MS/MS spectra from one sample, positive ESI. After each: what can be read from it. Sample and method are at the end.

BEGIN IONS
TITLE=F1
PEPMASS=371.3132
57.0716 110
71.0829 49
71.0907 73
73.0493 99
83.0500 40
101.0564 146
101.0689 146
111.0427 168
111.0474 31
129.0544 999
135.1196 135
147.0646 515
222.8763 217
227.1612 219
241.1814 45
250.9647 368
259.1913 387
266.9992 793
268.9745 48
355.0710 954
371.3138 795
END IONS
C22H43O4+; most likely C22H42O4 as [M+H]+. No structure assigned. RT 333 s.

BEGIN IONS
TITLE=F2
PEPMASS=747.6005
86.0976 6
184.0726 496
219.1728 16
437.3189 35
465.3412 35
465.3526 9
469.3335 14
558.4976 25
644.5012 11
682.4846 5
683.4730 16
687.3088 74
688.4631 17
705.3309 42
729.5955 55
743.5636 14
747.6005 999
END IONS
Probably SM 36:1;O3, C41H83N2O7P, as [M+H]+. (p = 0.72). RT 340 s.
Assigned peaks: 747.6005: C41H84N2O7P+ precursor | 558.4976: C33H69NO3P+ (C8H15NO4 lost) | 465.3412: C23H50N2O5P+ | 184.0726: C5H15NO4P+

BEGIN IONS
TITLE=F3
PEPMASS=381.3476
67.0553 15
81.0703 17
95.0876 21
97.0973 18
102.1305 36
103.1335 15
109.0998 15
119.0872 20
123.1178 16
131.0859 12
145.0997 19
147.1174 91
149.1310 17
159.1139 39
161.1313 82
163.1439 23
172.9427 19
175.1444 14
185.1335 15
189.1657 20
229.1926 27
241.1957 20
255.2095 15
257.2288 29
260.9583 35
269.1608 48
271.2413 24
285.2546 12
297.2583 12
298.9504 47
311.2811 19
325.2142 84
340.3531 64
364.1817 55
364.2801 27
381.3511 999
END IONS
Small ions: 147.1174 C11H15+, 131.0859 C10H11+, 81.0703 C6H9+. RT 344 s.

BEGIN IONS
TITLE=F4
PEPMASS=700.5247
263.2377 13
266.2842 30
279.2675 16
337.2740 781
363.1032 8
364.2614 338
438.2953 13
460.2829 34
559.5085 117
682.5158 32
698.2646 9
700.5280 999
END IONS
Tentatively the lipid PE O-34:3 (C39H74NO7P, [M+H]+). (p = 0.58). RT 407 s.
Assigned peaks: 700.5280: C39H75NO7P+ precursor | 682.5158: C39H73NO6P+ (H2O lost) | 559.5085: C37H67O3+ (C2H8NO4P lost) | 460.2829: C23H43NO6P+ | 337.2740: C21H37O3+

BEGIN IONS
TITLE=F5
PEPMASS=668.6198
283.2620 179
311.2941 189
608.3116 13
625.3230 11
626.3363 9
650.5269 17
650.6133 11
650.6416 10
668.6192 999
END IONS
Best ion formula, uncertain: C41H82NO5+. RT 438 s.
Assigned peaks: 668.6192: C41H82NO5+ precursor | 311.2941: C20H39O2+ | 283.2620: C18H35O2+

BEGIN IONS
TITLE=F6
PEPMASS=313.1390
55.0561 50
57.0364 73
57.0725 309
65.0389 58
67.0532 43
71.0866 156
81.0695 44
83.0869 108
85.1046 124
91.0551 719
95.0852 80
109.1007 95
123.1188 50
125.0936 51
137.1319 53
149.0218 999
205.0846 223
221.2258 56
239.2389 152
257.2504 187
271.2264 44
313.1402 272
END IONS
Best ion formula, uncertain: C14H21N2O6+. This spectrum alone may not be enough to confirm it. RT 453 s.

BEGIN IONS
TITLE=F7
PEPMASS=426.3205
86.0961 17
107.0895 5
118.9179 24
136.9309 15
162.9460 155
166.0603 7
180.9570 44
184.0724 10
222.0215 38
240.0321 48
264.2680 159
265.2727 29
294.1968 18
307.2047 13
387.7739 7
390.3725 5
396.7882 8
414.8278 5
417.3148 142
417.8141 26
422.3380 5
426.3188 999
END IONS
Precursor loses C6H10O5 to 264.2680. Small ions: 86.0961 C5H12N+. RT 465 s.

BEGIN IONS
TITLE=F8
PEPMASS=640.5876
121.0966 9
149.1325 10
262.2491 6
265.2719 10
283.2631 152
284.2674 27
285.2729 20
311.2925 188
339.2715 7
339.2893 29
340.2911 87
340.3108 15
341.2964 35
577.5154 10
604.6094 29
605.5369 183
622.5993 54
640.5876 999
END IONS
Ion formula C39H78NO5+; adduct and structure open. RT 479 s.

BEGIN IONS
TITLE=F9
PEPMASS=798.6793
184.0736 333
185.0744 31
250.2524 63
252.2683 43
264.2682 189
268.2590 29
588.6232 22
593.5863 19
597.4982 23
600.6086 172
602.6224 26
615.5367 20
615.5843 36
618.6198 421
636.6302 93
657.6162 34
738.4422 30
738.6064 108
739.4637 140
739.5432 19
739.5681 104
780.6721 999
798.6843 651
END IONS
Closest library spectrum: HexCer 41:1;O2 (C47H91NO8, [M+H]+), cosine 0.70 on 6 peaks; too weak to name it. RT 492 s.

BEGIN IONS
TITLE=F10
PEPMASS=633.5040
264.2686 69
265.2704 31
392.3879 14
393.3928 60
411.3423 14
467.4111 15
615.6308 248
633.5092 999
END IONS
Best ion formula, uncertain: C37H70NaO6+. This ion alone may not settle the call. RT 497 s.

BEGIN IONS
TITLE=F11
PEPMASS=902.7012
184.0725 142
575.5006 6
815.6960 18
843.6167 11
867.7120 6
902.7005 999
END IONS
Tentatively the lipid PC O-46:7 (C54H96NO7P, [M+H]+). (p = 0.68). RT 500 s.
Assigned peaks: 902.7005: C54H97NO7P+ precursor | 575.5006: C37H67O4+ | 184.0725: C5H15NO4P+

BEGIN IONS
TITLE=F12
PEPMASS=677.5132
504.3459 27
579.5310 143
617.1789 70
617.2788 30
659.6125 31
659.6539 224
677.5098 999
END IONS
Ion formula C39H74KO6+; adduct and structure open. This ion alone may not settle the call. RT 523 s.

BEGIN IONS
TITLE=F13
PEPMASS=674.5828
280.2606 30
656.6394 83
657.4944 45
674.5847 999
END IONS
Best ion formula, uncertain: C41H81KNO3+. This ion alone may not settle the call. RT 525 s.

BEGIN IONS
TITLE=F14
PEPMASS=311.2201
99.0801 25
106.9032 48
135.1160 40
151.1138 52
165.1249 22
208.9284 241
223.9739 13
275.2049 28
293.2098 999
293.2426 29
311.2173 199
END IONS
Best ion formula, uncertain: C18H31O4+. This spectrum alone may not be enough to confirm it. (p = 0.64). RT 529 s.
Assigned peaks: 311.2173: C18H31O4+ precursor | 293.2098: C18H29O3+ (H2O lost)

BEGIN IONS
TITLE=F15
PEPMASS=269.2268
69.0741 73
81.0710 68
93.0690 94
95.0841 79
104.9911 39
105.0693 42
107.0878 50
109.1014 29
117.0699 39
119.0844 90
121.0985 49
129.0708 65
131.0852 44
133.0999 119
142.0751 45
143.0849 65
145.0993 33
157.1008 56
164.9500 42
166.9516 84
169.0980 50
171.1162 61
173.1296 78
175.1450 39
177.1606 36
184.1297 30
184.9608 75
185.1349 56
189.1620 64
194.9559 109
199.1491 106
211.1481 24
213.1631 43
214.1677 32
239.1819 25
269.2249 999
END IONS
Ion formula C20H29+; adduct and structure open. RT 545 s.

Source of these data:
Run type: pooled QC
Method: QTOF positive mode
Project: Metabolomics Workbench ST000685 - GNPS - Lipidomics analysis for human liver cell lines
Tags: Metabolomics Workbench, ST000685, MS analysis
Repository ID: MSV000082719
